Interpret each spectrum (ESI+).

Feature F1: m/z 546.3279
(57.0695 10) [C4H9+], (59.0488 15) [C3H7O+], (59.0603 100) [C2H7N2+], (69.0698 8) [C5H9+], (71.0855 8) [C5H11+], (81.0698 9) [C6H9+], (83.0856 9) [C6H11+], (89.0596 19), (91.0543 8) [C7H7+], (93.0695 6) [C7H9+], (95.0854 13) [C7H11+], (105.0699 10) [C8H9+], (107.0857 10) [C8H11+], (109.1012 13) [C8H13+], (115.0542 7) [C9H7+], (115.0750 8) [C6H11O2+], (117.0909 25) [C6H13O2+], (119.0857 10) [C9H11+], (121.1013 11) [C9H13+], (123.1166 9) [C9H15+], (125.0962 6) [C8H13O+], (128.0618 8), (133.0858 14), (133.1003 11), (135.1167 8) [C10H15+], (145.1011 8) [C11H13+], (147.1166 8) [C11H15+], (157.1003 6), (158.1173 10) [C8H16NO2+], (159.1175 8) [C12H15+], (173.1324 7) [C13H17+], (175.1341 19), (177.1115 7), (233.1753 9), (286.2172 6) [C19H28NO+], (401.2867 9)
Result: Ion formula probably C28H44N5O6+. The call may need more than this one scan. Eluted at 790 s.
Ranked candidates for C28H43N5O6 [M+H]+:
- CCC(C)C(N)C(=O)N1CCCC1C(=O)NC(C)C(=O)NC(C(=O)NC(Cc1ccccc1)C(=O)O)C(C)C, p=0.30
- CC(C)CC(N)C(=O)N1CCCC1C(=O)NC(C)C(=O)NC(C(=O)NC(Cc1ccccc1)C(=O)O)C(C)C (in silico), p=0.03
- none of these, p=0.67

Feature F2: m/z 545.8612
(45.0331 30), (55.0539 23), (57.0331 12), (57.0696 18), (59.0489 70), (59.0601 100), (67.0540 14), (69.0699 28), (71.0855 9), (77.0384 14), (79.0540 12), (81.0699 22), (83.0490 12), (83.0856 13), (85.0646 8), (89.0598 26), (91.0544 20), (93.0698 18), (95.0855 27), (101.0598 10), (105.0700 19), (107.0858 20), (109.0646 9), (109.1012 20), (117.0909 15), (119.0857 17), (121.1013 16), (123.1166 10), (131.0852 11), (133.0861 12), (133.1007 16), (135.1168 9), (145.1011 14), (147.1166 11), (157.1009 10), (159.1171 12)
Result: Low-mass fragments fit 159.1171 C12H15+, 157.1009 C12H13+, 147.1166 C11H15+, 145.1011 C11H13+, 135.1168 C10H15+, 131.0852 C10H11+, 123.1166 C9H15+, 121.1013 C9H13+, 119.0857 C9H11+, 117.0909 C6H13O2+, 109.1012 C8H13+, 109.0646 C7H9O+, 107.0858 C8H11+, 105.0700 C8H9+, 101.0598 C5H9O2+, 95.0855 C7H11+, 93.0698 C7H9+, 91.0544 C7H7+, 89.0598 C4H9O2+, 85.0646 C5H9O+, 83.0856 C6H11+, 83.0490 C5H7O+, 81.0699 C6H9+, 79.0540 C6H7+, 77.0384 C6H5+, 71.0855 C5H11+, 69.0699 C5H9+, 67.0540 C5H7+, 59.0601 C2H7N2+, 59.0489 C3H7O+, 57.0696 C4H9+, 57.0331 C3H5O+, 55.0539 C4H7+, 45.0331 C2H5O+. Eluted at 790 s.

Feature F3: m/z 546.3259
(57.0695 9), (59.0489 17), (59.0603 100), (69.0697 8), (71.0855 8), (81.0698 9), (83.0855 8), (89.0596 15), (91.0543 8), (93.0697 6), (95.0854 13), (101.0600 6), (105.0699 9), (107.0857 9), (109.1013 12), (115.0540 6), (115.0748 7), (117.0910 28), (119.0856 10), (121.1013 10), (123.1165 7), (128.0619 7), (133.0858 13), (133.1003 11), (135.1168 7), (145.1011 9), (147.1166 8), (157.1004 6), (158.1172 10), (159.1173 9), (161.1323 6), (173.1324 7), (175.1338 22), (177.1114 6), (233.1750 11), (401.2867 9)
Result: Low-mass fragments fit 173.1324 C13H17+, 161.1323 C12H17+, 159.1173 C12H15+, 147.1166 C11H15+, 145.1011 C11H13+, 135.1168 C10H15+, 123.1165 C9H15+, 121.1013 C9H13+, 119.0856 C9H11+, 117.0910 C6H13O2+, 115.0540 C9H7+, 109.1013 C8H13+, 107.0857 C8H11+, 105.0699 C8H9+, 101.0600 C5H9O2+, 95.0854 C7H11+, 93.0697 C7H9+, 91.0543 C7H7+, 89.0596 C4H9O2+, 83.0855 C6H11+, 81.0698 C6H9+, 71.0855 C5H11+, 69.0697 C5H9+, 59.0603 C2H7N2+, 59.0489 C3H7O+, 57.0695 C4H9+. Eluted at 790 s.

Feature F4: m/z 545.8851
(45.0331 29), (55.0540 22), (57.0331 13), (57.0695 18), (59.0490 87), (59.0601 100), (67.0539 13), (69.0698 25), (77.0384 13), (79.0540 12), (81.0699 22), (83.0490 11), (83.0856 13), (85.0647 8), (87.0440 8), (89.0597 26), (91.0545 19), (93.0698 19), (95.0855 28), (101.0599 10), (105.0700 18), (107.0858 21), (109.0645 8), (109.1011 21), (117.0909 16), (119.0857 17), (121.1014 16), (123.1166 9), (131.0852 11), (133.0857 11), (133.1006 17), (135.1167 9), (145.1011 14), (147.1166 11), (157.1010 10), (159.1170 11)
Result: Low-mass fragments fit 159.1170 C12H15+, 157.1010 C12H13+, 147.1166 C11H15+, 145.1011 C11H13+, 135.1167 C10H15+, 131.0852 C10H11+, 123.1166 C9H15+, 121.1014 C9H13+, 119.0857 C9H11+, 117.0909 C6H13O2+, 109.1011 C8H13+, 109.0645 C7H9O+, 107.0858 C8H11+, 105.0700 C8H9+, 101.0599 C5H9O2+, 95.0855 C7H11+, 93.0698 C7H9+, 91.0545 C7H7+, 89.0597 C4H9O2+, 87.0440 C4H7O2+, 85.0647 C5H9O+, 83.0856 C6H11+, 83.0490 C5H7O+, 81.0699 C6H9+, 79.0540 C6H7+, 77.0384 C6H5+, 69.0698 C5H9+, 67.0539 C5H7+, 59.0601 C2H7N2+, 59.0490 C3H7O+, 57.0695 C4H9+, 57.0331 C3H5O+, 55.0540 C4H7+, 45.0331 C2H5O+. Eluted at 791 s.

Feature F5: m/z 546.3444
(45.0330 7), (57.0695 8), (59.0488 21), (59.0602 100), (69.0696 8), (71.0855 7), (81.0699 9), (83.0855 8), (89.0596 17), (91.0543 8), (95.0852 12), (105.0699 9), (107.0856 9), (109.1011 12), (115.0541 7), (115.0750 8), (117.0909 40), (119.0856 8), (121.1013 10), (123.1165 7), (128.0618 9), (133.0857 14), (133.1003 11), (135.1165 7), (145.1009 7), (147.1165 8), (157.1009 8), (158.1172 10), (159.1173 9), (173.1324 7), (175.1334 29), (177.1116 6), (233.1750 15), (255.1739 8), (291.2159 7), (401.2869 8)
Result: Low-mass fragments fit 173.1324 C13H17+, 159.1173 C12H15+, 158.1172 C8H16NO2+, 157.1009 C12H13+, 147.1165 C11H15+, 145.1009 C11H13+, 135.1165 C10H15+, 123.1165 C9H15+, 121.1013 C9H13+, 119.0856 C9H11+, 117.0909 C6H13O2+, 115.0750 C6H11O2+, 115.0541 C9H7+, 109.1011 C8H13+, 107.0856 C8H11+, 105.0699 C8H9+, 95.0852 C7H11+, 91.0543 C7H7+, 89.0596 C4H9O2+, 83.0855 C6H11+, 81.0699 C6H9+, 71.0855 C5H11+, 69.0696 C5H9+, 59.0602 C2H7N2+, 59.0488 C3H7O+, 57.0695 C4H9+. Eluted at 791 s.

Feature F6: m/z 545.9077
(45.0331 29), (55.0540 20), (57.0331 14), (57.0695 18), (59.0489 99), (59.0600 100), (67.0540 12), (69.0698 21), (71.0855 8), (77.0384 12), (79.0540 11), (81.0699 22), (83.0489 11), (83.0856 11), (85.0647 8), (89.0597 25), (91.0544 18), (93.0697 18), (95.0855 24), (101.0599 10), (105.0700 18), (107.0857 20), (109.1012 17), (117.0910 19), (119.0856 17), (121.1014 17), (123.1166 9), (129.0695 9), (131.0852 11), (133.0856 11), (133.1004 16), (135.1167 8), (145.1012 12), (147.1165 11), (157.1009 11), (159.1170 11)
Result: Low-mass fragments fit 159.1170 C12H15+, 157.1009 C12H13+, 147.1165 C11H15+, 145.1012 C11H13+, 135.1167 C10H15+, 131.0852 C10H11+, 129.0695 C10H9+, 123.1166 C9H15+, 121.1014 C9H13+, 119.0856 C9H11+, 117.0910 C6H13O2+, 109.1012 C8H13+, 107.0857 C8H11+, 105.0700 C8H9+, 101.0599 C5H9O2+, 95.0855 C7H11+, 93.0697 C7H9+, 91.0544 C7H7+, 89.0597 C4H9O2+, 85.0647 C5H9O+, 83.0856 C6H11+, 83.0489 C5H7O+, 81.0699 C6H9+, 79.0540 C6H7+, 77.0384 C6H5+, 71.0855 C5H11+, 69.0698 C5H9+, 67.0540 C5H7+, 59.0600 C2H7N2+, 59.0489 C3H7O+, 57.0695 C4H9+, 57.0331 C3H5O+, 55.0540 C4H7+, 45.0331 C2H5O+. Eluted at 791 s.

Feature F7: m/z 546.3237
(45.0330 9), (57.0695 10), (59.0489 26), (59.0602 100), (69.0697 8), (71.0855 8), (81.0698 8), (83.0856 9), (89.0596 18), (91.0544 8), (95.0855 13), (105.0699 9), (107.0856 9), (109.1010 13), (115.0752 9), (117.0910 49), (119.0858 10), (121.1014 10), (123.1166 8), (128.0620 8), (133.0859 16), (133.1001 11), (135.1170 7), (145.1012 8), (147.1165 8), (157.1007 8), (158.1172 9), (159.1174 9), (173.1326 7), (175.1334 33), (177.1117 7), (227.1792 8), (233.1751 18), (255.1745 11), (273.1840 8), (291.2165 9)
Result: Low-mass fragments fit 173.1326 C13H17+, 159.1174 C12H15+, 158.1172 C8H16NO2+, 147.1165 C11H15+, 145.1012 C11H13+, 135.1170 C10H15+, 123.1166 C9H15+, 121.1014 C9H13+, 119.0858 C9H11+, 117.0910 C6H13O2+, 115.0752 C6H11O2+, 109.1010 C8H13+, 107.0856 C8H11+, 105.0699 C8H9+, 95.0855 C7H11+, 91.0544 C7H7+, 89.0596 C4H9O2+, 83.0856 C6H11+, 81.0698 C6H9+, 71.0855 C5H11+, 69.0697 C5H9+, 59.0602 C2H7N2+, 59.0489 C3H7O+, 57.0695 C4H9+. Eluted at 792 s.

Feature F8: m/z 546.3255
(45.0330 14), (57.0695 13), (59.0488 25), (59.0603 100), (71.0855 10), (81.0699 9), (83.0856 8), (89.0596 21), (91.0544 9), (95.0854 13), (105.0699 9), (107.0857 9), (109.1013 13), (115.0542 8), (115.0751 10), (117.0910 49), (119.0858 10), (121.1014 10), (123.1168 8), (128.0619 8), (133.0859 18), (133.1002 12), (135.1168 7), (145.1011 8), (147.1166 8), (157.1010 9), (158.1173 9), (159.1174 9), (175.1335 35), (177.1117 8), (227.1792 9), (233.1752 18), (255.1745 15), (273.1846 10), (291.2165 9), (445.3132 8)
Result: Low-mass fragments fit 159.1174 C12H15+, 158.1173 C8H16NO2+, 157.1010 C12H13+, 147.1166 C11H15+, 145.1011 C11H13+, 135.1168 C10H15+, 123.1168 C9H15+, 121.1014 C9H13+, 119.0858 C9H11+, 117.0910 C6H13O2+, 115.0751 C6H11O2+, 115.0542 C9H7+, 109.1013 C8H13+, 107.0857 C8H11+, 105.0699 C8H9+, 95.0854 C7H11+, 91.0544 C7H7+, 89.0596 C4H9O2+, 83.0856 C6H11+, 81.0699 C6H9+, 71.0855 C5H11+, 59.0603 C2H7N2+, 59.0488 C3H7O+, 57.0695 C4H9+. Eluted at 793 s.

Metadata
Species named by the depositors: Water
Preparation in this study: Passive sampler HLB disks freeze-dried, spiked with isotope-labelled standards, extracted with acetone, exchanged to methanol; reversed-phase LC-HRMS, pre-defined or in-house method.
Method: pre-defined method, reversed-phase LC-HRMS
Material: river water passive sampler extract
